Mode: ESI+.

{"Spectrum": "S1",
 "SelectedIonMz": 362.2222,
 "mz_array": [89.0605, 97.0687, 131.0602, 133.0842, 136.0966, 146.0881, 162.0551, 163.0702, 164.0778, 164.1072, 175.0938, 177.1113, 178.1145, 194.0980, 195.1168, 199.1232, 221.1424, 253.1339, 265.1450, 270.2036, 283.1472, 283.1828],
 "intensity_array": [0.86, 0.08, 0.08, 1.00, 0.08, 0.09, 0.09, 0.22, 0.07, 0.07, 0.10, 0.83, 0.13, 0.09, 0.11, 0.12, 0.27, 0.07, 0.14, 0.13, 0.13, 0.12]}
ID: Fragments with one fitting formula: 136.0966 C5H14NO3+, 89.0605 C4H9O2+. Often a marker: 89.0605 (polyethylene glycol unit); isomers are possible. No formula scored well. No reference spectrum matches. Elutes at 188 s.

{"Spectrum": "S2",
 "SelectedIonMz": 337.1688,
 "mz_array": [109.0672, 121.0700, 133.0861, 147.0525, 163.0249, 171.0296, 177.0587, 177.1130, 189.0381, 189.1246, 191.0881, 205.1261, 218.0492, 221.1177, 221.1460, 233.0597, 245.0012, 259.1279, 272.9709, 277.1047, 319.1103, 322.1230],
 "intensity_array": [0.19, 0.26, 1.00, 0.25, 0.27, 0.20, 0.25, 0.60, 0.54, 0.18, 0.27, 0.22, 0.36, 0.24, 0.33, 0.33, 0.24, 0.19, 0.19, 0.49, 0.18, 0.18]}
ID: Mass differences fit C5H8O4 to 205.1261. No formula scored well. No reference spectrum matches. Elutes at 181 s.

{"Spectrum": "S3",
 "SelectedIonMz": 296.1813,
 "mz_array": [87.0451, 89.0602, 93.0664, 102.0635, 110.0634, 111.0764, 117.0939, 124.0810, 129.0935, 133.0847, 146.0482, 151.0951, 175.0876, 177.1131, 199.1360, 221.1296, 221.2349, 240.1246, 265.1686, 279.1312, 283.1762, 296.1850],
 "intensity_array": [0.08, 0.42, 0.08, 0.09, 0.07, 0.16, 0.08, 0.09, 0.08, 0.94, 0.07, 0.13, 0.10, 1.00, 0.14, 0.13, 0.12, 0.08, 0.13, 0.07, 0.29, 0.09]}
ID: Fragments with one fitting formula: 89.0602 C4H9O2+, 87.0451 C4H7O2+. Often a marker: 89.0602 (polyethylene glycol unit); isomers are possible. No formula scored well. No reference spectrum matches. Elutes at 176 s.

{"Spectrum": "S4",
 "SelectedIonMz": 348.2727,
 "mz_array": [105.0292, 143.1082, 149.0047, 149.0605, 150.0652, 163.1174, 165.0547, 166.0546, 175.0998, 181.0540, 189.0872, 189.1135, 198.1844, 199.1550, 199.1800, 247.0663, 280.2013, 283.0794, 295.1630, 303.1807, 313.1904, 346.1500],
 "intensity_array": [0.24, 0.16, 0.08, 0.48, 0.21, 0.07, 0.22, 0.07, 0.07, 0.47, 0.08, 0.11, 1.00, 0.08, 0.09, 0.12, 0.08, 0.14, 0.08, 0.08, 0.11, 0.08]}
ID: Likely formula C18H37NO5 ([M+H]+, ion C18H38NO5+). This scan alone may not settle the call. Confidence 0.93. Elutes at 283 s.
Structure candidates for C18H37NO5 [M+H]+, most likely first: CCCCCCCCCC(=O)NCCOCCOCCOCCO (in silico): 21%; something else: 79%
Fragment ions: m/z 198.1844 C12H24NO+; m/z 189.1135 C9H17O4+; m/z 149.0605 C9H9O2+; m/z 143.1082 C8H15O2+

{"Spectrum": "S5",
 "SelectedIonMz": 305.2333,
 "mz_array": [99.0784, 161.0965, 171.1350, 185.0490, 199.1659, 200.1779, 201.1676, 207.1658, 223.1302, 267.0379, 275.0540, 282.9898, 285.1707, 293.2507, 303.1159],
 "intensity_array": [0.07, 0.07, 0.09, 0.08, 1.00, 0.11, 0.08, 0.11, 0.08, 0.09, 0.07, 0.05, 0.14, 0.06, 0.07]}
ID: Best ion formula, uncertain: C16H33O5+. This scan alone may not settle the call. Some main peaks are unassigned, so the spectrum may be mixed. Elutes at 336 s.

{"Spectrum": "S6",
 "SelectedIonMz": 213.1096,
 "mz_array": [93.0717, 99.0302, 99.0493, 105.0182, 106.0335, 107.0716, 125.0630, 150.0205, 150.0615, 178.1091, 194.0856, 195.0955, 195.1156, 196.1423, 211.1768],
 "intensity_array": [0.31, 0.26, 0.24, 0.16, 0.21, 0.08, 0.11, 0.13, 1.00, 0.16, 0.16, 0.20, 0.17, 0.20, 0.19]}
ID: Fragments with one fitting formula: 105.0182 C3H5O4+, 93.0717 C7H9+. No formula scored well. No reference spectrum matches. Elutes at 195 s.

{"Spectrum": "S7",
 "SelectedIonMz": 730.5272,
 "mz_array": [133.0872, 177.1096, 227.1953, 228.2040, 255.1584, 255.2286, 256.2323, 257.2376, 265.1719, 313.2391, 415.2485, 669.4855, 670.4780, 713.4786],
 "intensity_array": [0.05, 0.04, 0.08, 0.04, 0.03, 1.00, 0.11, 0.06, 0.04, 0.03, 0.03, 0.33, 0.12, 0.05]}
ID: Best ion formula, uncertain: C36H76NO13+. This ion alone may not settle the call. Some main peaks are unassigned, so the spectrum may be mixed. Elutes at 415 s.

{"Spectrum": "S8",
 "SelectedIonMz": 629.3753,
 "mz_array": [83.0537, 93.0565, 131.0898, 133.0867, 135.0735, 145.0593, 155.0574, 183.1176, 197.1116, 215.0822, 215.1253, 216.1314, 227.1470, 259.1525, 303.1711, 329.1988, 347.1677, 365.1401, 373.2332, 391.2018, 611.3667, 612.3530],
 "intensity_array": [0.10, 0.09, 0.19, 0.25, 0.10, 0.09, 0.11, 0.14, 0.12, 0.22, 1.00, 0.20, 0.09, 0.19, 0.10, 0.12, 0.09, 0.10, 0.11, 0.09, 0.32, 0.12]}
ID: Mass differences fit NH3 to 612.3530, H2O to 611.3667. Fragments with one fitting formula: 145.0593 C5H9N2O3+. No formula scored well. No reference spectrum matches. Elutes at 235 s.

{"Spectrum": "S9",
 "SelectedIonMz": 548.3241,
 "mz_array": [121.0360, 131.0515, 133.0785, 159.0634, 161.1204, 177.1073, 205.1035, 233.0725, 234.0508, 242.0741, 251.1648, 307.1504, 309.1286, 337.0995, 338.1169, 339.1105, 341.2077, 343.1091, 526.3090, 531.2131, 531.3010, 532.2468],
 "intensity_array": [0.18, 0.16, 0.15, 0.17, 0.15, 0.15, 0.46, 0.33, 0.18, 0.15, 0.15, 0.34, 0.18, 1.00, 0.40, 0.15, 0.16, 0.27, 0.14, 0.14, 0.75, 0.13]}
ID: Mass differences fit NH3 to 531.3010. No formula scored well. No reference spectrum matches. Elutes at 183 s.

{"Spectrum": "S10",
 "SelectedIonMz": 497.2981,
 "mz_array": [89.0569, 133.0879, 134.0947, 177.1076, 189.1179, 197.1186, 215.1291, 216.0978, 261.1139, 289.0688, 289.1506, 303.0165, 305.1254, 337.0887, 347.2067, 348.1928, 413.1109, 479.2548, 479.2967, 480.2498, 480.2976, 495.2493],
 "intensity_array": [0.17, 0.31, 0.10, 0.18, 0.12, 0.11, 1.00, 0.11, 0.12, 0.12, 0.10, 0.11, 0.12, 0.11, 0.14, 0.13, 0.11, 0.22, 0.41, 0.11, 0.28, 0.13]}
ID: Best ion formula, uncertain: C23H45O11+. This scan alone may not settle the call. Elutes at 227 s.

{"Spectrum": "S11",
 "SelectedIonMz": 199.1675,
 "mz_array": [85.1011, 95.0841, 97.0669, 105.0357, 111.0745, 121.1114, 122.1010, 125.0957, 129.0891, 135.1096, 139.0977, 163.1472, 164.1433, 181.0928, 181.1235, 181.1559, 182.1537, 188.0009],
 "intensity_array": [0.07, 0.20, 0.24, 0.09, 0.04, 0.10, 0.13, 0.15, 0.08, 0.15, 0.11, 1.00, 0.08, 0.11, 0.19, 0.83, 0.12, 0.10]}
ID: [M+H]+ of C12H22O2; a weak lead is 5-Dodecanolide, CCCCCCCC1CCCC(=O)O1 or something close to it. Elutes at 357 s.

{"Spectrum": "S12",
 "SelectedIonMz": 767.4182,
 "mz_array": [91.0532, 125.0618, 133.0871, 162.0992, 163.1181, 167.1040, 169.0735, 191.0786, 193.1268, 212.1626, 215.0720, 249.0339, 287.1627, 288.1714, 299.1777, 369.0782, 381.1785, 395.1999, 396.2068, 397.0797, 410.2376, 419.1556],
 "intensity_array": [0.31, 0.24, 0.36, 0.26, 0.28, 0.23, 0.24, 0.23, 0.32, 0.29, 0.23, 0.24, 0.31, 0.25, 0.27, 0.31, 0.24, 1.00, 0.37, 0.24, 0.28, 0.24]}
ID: [2M+Na]+ of C19H32O7; a weak lead is CC1=C(CCC(C)OC2OC(CO)C(O)C(O)C2O)C(C)(C)CC(=O)C1 or something close to it. Class: Fatty Acyls. This ion alone may not settle the call. Confidence 0.56. Elutes at 188 s.
Fragment ions: m/z 215.0720 C13H11O3+; m/z 167.1040 C8H16NaO2+; m/z 133.0871 C6H13O3+

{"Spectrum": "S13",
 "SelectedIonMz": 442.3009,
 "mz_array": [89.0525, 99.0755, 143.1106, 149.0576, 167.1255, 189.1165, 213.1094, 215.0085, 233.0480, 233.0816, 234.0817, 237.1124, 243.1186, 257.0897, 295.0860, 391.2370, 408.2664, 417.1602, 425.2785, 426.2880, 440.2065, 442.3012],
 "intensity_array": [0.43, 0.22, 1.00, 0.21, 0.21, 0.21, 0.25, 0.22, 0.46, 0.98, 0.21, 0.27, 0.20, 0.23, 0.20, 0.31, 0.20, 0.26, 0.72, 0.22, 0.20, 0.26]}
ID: Mass differences fit NH3 to 425.2785. No formula scored well. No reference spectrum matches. Elutes at 254 s.

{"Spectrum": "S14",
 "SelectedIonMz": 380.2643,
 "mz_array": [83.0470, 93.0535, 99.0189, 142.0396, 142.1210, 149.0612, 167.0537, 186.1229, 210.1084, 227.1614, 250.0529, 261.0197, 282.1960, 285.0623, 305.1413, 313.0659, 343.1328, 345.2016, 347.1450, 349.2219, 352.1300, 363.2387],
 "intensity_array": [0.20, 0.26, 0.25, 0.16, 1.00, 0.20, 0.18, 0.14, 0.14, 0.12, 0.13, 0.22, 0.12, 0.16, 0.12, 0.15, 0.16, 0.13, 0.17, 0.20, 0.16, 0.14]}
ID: Mass differences fit NH3 to 363.2387, CH5N to 349.2219. Fragments with one fitting formula: 93.0535 C3H9O3+. Formula candidates: C18H38NO7+ (score 0.30, explains 40%). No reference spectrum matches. Elutes at 203 s.

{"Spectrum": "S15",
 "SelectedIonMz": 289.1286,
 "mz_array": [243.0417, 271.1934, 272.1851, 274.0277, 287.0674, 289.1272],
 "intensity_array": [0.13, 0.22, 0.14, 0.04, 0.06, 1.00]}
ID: Best ion formula, uncertain: C14H17N4O3+. Elutes at 133 s.

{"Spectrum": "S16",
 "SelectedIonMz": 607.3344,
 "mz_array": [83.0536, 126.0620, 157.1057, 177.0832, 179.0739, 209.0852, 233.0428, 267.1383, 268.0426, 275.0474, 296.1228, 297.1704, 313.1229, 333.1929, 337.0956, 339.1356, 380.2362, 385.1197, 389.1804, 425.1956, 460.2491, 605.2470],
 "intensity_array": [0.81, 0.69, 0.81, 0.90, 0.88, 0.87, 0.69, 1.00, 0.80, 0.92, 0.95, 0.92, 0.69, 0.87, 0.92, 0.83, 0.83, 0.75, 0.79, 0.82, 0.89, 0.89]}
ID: Best ion formula, uncertain: C27H52NaO13+. This ion alone may not settle the call. Elutes at 234 s.

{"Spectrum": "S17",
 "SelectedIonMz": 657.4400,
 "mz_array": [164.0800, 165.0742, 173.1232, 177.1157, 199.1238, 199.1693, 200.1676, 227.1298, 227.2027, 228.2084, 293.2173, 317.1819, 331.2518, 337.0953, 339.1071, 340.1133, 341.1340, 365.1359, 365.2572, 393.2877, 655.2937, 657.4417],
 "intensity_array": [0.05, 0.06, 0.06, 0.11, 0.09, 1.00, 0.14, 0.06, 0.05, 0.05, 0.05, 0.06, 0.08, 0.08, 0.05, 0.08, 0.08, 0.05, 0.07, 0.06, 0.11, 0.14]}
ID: Best ion formula, uncertain: C32H65O13+. Confidence 0.60. Elutes at 340 s.
Structure candidates for C32H64O13 [M+H]+, most likely first: CCCCCCCCCC(=O)OCCOCCOCCOCCOCCOCCOCCOCCOCCOCCOCCO: 29%; something else: 71%
Fragment ions: m/z 657.4417 C32H65O13+ precursor; m/z 393.2877 C20H41O7+; m/z 365.2572 C18H37O7+; m/z 331.2518 C18H35O5+; m/z 227.2027 C14H27O2+; m/z 227.1298 C12H19O4+; m/z 199.1693 C12H23O2+; m/z 165.0742 C6H13O5+

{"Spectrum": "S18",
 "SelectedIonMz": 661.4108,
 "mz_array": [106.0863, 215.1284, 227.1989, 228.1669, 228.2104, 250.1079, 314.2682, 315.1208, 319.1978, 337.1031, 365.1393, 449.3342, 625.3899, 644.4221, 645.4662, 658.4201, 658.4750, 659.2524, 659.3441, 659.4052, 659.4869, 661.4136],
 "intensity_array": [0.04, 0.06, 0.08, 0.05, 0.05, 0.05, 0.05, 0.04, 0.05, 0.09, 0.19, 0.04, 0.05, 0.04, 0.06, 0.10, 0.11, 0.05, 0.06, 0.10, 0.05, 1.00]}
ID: Mass differences fit 2 H2O to 625.3899. Fragments with one fitting formula: 106.0863 C4H12NO2+. No formula scored well. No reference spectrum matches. Elutes at 410 s.

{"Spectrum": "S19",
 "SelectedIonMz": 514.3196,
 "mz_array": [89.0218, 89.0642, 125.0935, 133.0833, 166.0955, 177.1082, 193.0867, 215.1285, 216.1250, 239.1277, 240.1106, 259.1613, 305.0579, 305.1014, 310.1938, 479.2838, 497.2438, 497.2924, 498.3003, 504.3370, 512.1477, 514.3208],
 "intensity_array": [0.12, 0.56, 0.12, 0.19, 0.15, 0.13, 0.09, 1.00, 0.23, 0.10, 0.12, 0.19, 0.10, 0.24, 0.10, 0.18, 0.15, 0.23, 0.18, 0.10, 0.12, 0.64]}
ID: Best ion formula, uncertain: C23H48NO11+. This ion alone may not settle the call. Confidence 0.65. Elutes at 227 s.
Fragment ions: m/z 514.3208 C23H48NO11+ precursor; m/z 497.2924 C23H45O11+ loss of NH3; m/z 479.2838 C23H43O10+ loss of H2O + NH3; m/z 240.1106 C8H18NO7+; m/z 239.1277 C13H19O4+; m/z 216.1250 C10H18NO4+; m/z 215.1285 C11H19O4+; m/z 193.0867 C11H13O3+; m/z 89.0218 C3H5O3+

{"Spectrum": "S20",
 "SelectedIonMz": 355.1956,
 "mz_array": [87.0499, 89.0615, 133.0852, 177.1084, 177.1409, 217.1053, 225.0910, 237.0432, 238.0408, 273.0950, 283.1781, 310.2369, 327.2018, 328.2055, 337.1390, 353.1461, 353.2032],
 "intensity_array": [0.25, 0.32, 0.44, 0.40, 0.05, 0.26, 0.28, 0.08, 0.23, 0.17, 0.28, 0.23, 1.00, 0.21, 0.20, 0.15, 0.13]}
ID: Mass differences fit CO to 327.2018. Fragments with one fitting formula: 89.0615 C4H9O2+. Often a marker: 89.0615 (polyethylene glycol unit); isomers are possible. No formula scored well. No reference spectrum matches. Elutes at 157 s.

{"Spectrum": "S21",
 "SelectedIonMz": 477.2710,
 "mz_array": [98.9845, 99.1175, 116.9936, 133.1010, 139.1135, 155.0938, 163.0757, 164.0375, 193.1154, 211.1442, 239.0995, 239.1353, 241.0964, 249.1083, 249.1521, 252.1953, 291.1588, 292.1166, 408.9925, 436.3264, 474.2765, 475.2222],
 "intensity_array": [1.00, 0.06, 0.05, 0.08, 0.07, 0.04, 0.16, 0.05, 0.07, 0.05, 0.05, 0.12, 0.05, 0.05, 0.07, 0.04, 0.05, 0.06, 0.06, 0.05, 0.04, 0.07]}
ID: Fragments with one fitting formula: 139.1135 C9H15O+, 99.1175 C7H15+. No formula scored well. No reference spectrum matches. Elutes at 268 s.

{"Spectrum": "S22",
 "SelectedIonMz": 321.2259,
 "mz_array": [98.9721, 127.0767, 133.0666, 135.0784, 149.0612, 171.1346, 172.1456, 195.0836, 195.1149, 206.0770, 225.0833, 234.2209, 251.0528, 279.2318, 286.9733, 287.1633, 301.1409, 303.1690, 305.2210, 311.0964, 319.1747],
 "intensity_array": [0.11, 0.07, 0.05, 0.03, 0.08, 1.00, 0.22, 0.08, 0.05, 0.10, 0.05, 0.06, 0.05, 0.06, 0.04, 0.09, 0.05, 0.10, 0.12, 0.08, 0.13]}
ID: The ion is C16H33O6+. This scan alone may not settle the call. Some main peaks are unassigned, so the spectrum may be mixed. Elutes at 292 s.

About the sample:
Organism: Homo sapiens
Acquired on: maXis
Run details: treatment: decomposition of donor body outdoors; extract: 80% methanol; clinical group: deceased; material: skin swab; method: reverse phase C18, positive ESI, maXis II
Dataset: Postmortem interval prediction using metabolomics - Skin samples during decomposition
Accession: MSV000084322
